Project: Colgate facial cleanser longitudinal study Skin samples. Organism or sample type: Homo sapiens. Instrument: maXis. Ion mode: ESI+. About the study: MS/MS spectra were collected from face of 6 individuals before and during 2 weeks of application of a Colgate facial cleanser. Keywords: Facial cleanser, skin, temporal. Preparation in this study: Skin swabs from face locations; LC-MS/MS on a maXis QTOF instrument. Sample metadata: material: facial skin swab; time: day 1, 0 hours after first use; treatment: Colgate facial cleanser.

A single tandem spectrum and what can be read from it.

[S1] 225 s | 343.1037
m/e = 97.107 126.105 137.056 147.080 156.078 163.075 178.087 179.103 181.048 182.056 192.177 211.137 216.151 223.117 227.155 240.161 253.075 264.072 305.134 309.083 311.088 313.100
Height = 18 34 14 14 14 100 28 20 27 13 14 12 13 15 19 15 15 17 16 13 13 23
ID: Formula candidates: C16H15N4O5+, score 0.13; C14H20N2O6P+, score 0.09. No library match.
